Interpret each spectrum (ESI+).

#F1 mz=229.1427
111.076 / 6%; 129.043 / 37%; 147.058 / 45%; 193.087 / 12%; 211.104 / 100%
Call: Ion formula C12H21O4+; adduct and structure open. A better scan would help confirm this. Some main peaks are unassigned, so the spectrum may be mixed. Elutes at 7.8 min.

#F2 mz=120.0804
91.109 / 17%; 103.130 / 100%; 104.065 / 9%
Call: Best ion formula, uncertain: C8H10N+. A better scan would help confirm this. Some main peaks are unassigned, so the spectrum may be mixed. Elutes at 7.8 min.

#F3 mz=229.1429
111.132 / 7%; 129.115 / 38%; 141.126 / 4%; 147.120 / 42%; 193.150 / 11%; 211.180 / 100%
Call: Ion formula C12H21O4+; adduct and structure open. A better scan would help confirm this. Some main peaks are unassigned, so the spectrum may be mixed. Elutes at 7.8 min.

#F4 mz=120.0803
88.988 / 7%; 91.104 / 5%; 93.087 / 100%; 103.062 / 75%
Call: Best ion formula, uncertain: C8H10N+. A better scan would help confirm this. Some main peaks are unassigned, so the spectrum may be mixed. Elutes at 7.8 min.

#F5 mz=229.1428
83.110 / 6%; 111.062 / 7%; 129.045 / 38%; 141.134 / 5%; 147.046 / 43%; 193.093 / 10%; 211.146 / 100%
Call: Best ion formula, uncertain: C12H21O4+. A better scan would help confirm this. Some main peaks are unassigned, so the spectrum may be mixed. Elutes at 7.8 min.

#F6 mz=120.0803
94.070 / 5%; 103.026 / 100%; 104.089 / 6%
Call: Best ion formula, uncertain: C8H10N+. A better scan would help confirm this. Some main peaks are unassigned, so the spectrum may be mixed. Elutes at 7.9 min.

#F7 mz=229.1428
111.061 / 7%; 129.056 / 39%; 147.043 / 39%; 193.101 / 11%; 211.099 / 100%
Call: Best ion formula, uncertain: C12H21O4+. A better scan would help confirm this. Some main peaks are unassigned, so the spectrum may be mixed. Elutes at 7.9 min.

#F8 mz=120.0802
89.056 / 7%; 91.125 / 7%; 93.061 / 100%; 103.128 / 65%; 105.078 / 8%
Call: Best ion formula, uncertain: C8H10N+. A better scan would help confirm this. Some main peaks are unassigned, so the spectrum may be mixed. Elutes at 7.9 min.

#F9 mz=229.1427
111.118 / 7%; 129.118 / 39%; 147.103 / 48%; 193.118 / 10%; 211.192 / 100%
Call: Ion formula C12H21O4+; adduct and structure open. A better scan would help confirm this. Some main peaks are unassigned, so the spectrum may be mixed. Elutes at 7.9 min.

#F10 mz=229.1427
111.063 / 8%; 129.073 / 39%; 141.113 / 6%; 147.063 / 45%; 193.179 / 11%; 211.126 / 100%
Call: Ion formula C12H21O4+; adduct and structure open. A better scan would help confirm this. Some main peaks are unassigned, so the spectrum may be mixed. Elutes at 7.9 min.

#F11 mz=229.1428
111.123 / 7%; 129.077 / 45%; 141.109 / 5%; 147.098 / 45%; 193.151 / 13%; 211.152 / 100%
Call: Ion formula C12H21O4+; adduct and structure open. A better scan would help confirm this. Some main peaks are unassigned, so the spectrum may be mixed. Elutes at 7.9 min.

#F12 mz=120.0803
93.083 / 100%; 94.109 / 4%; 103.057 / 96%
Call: Ion formula C8H10N+; adduct and structure open. A better scan would help confirm this. Some main peaks are unassigned, so the spectrum may be mixed. Elutes at 8.0 min.

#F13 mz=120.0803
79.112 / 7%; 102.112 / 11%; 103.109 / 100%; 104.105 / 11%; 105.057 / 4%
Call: Best ion formula, uncertain: C8H10N+. A better scan would help confirm this. Some main peaks are unassigned, so the spectrum may be mixed. Elutes at 8.0 min.

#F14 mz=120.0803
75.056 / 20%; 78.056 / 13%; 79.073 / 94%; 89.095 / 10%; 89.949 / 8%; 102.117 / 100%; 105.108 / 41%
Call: Best ion formula, uncertain: C8H10N+. A better scan would help confirm this. Some main peaks are unassigned, so the spectrum may be mixed. Elutes at 8.0 min.

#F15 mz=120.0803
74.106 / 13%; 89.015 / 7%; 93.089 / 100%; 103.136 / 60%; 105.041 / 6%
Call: Best ion formula, uncertain: C8H10N+. A better scan would help confirm this. Some main peaks are unassigned, so the spectrum may be mixed. Elutes at 8.1 min.

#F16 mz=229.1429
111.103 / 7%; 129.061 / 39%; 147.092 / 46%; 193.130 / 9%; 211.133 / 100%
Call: Best ion formula, uncertain: C12H21O4+. A better scan would help confirm this. Elutes at 8.1 min.
Fragment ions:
211.133 = C12H19O3+ (loss of H2O)

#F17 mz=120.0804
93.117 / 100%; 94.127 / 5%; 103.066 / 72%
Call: Best ion formula, uncertain: C8H10N+. A better scan would help confirm this. Some main peaks are unassigned, so the spectrum may be mixed. Elutes at 8.1 min.

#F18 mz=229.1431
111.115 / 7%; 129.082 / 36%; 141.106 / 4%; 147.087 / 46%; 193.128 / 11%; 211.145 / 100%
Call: Best ion formula, uncertain: C12H21O4+. A better scan would help confirm this. Some main peaks are unassigned, so the spectrum may be mixed. Elutes at 8.1 min.

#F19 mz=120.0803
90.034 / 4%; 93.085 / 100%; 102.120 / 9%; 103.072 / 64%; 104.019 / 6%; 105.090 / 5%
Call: Best ion formula, uncertain: C8H10N+. A better scan would help confirm this. Some main peaks are unassigned, so the spectrum may be mixed. Elutes at 8.1 min.

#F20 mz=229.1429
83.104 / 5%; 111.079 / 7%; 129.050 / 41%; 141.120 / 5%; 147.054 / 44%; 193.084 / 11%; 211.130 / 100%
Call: Best ion formula, uncertain: C12H21O4+. A better scan would help confirm this. Elutes at 8.1 min.

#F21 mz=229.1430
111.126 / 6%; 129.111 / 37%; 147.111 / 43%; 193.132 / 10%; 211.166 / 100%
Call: Ion formula C12H21O4+; adduct and structure open. A better scan would help confirm this. Some main peaks are unassigned, so the spectrum may be mixed. Elutes at 8.1 min.

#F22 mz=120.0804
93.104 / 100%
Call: Best ion formula, uncertain: C8H10N+. A better scan would help confirm this. Some main peaks are unassigned, so the spectrum may be mixed. Elutes at 8.1 min.

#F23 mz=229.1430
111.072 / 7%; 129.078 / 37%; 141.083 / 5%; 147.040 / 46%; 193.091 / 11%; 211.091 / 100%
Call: Best ion formula, uncertain: C12H21O4+. A better scan would help confirm this. Some main peaks are unassigned, so the spectrum may be mixed. Elutes at 8.1 min.

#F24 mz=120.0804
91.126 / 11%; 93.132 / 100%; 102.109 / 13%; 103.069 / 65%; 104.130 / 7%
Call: Best ion formula, uncertain: C8H10N+. A better scan would help confirm this. Some main peaks are unassigned, so the spectrum may be mixed. Elutes at 8.2 min.

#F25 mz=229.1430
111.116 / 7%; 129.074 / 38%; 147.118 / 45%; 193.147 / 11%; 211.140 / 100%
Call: Ion formula C12H21O4+; adduct and structure open. A better scan would help confirm this. Some main peaks are unassigned, so the spectrum may be mixed. Elutes at 8.2 min.

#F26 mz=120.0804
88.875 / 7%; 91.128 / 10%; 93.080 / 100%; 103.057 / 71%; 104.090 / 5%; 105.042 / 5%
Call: Best ion formula, uncertain: C8H10N+. A better scan would help confirm this. Some main peaks are unassigned, so the spectrum may be mixed. Elutes at 8.2 min.

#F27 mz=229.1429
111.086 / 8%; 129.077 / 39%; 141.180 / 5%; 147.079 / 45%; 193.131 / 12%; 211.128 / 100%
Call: Best ion formula, uncertain: C12H21O4+. A better scan would help confirm this. Elutes at 8.2 min.

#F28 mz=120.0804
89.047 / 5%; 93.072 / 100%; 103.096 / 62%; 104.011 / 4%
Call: Best ion formula, uncertain: C8H10N+. A better scan would help confirm this. Some main peaks are unassigned, so the spectrum may be mixed. Elutes at 8.2 min.

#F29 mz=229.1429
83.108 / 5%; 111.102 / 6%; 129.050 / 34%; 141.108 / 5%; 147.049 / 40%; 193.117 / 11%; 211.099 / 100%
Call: Best ion formula, uncertain: C12H21O4+. A better scan would help confirm this. Some main peaks are unassigned, so the spectrum may be mixed. Elutes at 8.2 min.

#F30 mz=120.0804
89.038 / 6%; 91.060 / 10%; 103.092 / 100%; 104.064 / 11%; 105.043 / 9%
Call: Best ion formula, uncertain: C8H10N+. A better scan would help confirm this. Some main peaks are unassigned, so the spectrum may be mixed. Elutes at 8.2 min.

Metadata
Species: Homo sapiens
Instrument: LTQ Orbitrap Velos (Thermo Scientific)
Study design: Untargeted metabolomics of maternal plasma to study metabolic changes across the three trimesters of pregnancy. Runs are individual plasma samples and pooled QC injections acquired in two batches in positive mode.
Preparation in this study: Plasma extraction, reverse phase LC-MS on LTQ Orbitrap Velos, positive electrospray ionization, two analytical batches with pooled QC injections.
Material: maternal plasma
Project: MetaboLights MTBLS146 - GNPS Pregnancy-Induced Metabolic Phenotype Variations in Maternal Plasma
